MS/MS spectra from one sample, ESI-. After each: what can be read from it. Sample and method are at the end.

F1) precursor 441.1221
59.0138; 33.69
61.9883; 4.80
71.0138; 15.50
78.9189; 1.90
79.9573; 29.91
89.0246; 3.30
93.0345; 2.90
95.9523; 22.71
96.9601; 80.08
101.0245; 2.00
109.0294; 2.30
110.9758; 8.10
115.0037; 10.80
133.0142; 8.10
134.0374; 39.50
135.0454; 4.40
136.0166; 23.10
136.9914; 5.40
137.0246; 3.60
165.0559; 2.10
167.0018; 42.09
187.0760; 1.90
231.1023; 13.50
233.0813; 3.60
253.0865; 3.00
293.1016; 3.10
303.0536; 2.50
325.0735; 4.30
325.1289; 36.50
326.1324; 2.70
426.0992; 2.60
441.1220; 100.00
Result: Small ions: 115.0037 C4H3O4-, 71.0138 C3H3O2-, 59.0138 C2H3O2-. Collision energy 27.5.

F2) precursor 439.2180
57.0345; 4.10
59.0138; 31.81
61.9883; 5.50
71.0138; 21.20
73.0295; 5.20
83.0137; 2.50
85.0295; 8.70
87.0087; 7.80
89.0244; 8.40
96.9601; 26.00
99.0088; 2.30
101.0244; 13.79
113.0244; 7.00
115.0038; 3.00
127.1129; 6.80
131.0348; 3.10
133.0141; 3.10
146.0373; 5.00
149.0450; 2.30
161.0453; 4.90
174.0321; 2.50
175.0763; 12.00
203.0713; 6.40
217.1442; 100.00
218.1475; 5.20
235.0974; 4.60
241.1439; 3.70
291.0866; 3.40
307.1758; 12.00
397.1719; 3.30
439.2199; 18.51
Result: Ion C19H35O11-, likely [M-H]- of C19H36O11; structure open. Collision energy 27.5.

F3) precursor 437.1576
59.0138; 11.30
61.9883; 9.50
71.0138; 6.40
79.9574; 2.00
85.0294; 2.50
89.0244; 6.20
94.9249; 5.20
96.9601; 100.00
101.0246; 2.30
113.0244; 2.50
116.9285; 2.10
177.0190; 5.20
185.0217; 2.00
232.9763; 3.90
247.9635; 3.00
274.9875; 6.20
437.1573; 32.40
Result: Small ions: 89.0244 C3H5O3-, 71.0138 C3H3O2-, 59.0138 C2H3O2-. Formula candidates: C21H29N2O4S2- (score 0.45, explains 65%). Collision energy 27.5.

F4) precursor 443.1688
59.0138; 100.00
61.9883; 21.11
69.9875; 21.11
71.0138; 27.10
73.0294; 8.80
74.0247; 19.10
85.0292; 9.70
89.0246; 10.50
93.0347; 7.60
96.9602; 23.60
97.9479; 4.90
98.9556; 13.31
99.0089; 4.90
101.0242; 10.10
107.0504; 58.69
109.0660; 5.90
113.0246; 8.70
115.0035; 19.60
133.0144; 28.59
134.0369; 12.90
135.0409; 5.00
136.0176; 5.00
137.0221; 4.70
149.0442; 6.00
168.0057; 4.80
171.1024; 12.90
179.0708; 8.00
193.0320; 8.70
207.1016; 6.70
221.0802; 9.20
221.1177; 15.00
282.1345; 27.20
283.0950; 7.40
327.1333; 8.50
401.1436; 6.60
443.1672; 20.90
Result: Small ions: 115.0035 C4H3O4-, 113.0246 C5H5O3-, 109.0660 C7H9O-, 107.0504 C7H7O-, 93.0347 C6H5O-, 89.0246 C3H5O3-, 85.0292 C4H5O2-, 74.0247 C2H4NO2-, 73.0294 C3H5O2-, 71.0138 C3H3O2-, 59.0138 C2H3O2-. Collision energy 27.5.

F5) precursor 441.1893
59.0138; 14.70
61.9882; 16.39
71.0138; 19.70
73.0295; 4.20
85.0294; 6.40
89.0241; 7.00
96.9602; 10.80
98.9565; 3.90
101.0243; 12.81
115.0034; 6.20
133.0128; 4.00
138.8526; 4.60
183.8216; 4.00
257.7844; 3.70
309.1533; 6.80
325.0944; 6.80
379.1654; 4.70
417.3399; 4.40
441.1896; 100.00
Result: Small ions: 101.0243 C4H5O3-, 85.0294 C4H5O2-, 73.0295 C3H5O2-, 71.0138 C3H3O2-, 59.0138 C2H3O2-. Collision energy 27.5.

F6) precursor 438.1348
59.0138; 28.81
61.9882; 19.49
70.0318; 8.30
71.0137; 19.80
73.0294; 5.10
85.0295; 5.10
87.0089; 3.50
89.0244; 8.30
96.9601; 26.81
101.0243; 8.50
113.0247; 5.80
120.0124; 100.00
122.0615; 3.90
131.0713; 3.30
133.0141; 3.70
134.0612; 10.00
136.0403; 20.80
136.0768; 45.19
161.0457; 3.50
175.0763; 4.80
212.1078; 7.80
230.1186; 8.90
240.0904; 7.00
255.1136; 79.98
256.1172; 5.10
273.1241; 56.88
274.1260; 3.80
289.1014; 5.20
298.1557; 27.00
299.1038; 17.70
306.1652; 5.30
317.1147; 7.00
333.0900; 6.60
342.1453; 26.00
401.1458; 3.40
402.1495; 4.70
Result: Small ions: 136.0768 C8H10NO-, 113.0247 C5H5O3-, 101.0243 C4H5O3-, 89.0244 C3H5O3-, 85.0295 C4H5O2-, 73.0294 C3H5O2-, 71.0137 C3H3O2-, 59.0138 C2H3O2-. Collision energy 27.5.

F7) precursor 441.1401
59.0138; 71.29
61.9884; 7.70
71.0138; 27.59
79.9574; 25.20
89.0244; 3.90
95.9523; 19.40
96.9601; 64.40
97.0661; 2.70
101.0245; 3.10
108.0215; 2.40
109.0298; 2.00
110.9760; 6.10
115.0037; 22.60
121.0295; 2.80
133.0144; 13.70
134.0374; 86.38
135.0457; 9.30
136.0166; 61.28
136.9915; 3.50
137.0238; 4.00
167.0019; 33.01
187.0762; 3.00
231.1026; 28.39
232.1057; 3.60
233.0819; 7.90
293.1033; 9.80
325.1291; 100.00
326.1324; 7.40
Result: Small ions: 115.0037 C4H3O4-, 71.0138 C3H3O2-, 59.0138 C2H3O2-. Collision energy 27.5.

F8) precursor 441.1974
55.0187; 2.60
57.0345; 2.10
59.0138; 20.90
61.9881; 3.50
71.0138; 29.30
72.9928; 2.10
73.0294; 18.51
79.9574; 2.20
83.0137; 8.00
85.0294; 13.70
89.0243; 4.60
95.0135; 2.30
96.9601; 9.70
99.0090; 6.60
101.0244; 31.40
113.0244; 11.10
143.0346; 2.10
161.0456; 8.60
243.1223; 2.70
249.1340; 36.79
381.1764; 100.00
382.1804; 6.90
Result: Ion C18H33O12-, likely [M+CH3COO]- of C16H30O10; structure open. Collision energy 27.5.

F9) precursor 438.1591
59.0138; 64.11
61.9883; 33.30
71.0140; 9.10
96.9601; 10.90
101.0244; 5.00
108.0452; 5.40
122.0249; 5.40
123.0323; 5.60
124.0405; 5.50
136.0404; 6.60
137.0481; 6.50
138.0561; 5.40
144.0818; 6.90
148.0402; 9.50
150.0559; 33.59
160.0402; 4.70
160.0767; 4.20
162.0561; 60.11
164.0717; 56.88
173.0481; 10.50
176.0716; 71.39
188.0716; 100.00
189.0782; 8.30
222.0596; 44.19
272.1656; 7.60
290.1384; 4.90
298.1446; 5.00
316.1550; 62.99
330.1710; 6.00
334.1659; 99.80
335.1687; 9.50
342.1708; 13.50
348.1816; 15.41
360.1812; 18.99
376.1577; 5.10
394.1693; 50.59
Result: Mass differences fit CO2 to 394.1693. Small ions: 144.0818 C10H10N-, 138.0561 C7H8NO2-, 136.0404 C7H6NO2-, 124.0405 C6H6NO2-, 71.0140 C3H3O2-, 59.0138 C2H3O2-. Collision energy 27.5.

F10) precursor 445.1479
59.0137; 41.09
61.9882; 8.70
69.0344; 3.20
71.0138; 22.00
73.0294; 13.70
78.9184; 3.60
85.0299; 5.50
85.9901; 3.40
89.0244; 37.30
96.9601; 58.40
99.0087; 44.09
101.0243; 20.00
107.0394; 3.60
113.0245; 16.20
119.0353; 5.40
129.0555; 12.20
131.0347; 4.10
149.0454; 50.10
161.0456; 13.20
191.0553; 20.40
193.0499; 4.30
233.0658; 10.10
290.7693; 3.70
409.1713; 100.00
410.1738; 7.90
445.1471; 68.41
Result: Mass differences fit HCl to 409.1713. Small ions: 119.0353 C4H7O4-, 113.0245 C5H5O3-, 101.0243 C4H5O3-, 99.0087 C4H3O3-, 89.0244 C3H5O3-, 85.0299 C4H5O2-, 73.0294 C3H5O2-, 71.0138 C3H3O2-, 59.0137 C2H3O2-. Collision energy 27.5.

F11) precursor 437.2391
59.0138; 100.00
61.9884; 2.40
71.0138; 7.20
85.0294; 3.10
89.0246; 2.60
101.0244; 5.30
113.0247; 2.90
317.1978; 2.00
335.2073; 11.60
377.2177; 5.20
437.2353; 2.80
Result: Ion formula probably C20H37O10-. Collision energy 27.5.
Fragment ions: m/z 59.0138 C2H3O2- | m/z 71.0138 C3H3O2- | m/z 101.0244 C4H5O3-

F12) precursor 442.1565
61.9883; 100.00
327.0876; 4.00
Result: Formula candidates: C16H28NO13- (score 0.90, explains 79%). Collision energy 27.5.

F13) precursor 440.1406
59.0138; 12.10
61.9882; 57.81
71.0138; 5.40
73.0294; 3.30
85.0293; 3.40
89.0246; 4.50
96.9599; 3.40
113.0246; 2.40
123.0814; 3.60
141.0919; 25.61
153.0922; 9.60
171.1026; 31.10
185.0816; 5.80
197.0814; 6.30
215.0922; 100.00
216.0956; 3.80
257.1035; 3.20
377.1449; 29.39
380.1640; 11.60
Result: Small ions: 71.0138 C3H3O2-, 59.0138 C2H3O2-. Collision energy 27.5.

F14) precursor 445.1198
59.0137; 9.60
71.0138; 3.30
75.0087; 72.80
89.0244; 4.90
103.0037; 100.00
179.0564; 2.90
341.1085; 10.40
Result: Formula candidates: C28H17N2O4- (score 0.63, explains 89%). The first would be C28H18N2O4 as [M-H]-. Assuming C28H17N2O4-: assigned ions: 341.1085 C25H13N2-, 103.0037 C3H3O4-, 75.0087 C2H3O3-, 59.0137 C2H3O2-. Collision energy 27.5.

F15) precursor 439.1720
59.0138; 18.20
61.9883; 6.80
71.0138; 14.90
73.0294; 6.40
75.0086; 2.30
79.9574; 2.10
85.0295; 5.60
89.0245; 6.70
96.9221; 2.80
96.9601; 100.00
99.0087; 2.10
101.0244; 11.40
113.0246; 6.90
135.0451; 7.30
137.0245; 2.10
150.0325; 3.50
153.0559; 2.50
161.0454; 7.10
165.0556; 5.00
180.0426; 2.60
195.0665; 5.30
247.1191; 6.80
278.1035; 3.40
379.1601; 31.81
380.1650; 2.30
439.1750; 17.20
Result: Small ions: 113.0246 C5H5O3-, 101.0244 C4H5O3-, 89.0245 C3H5O3-, 85.0295 C4H5O2-, 73.0294 C3H5O2-, 71.0138 C3H3O2-, 59.0138 C2H3O2-. Collision energy 27.5.

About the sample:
Species named by the depositors: Boehmeria nivea
Instrument: Q Exactive
Title: Reference metabolome of Boehmeria nivea, several tissues, redundant spectra removed
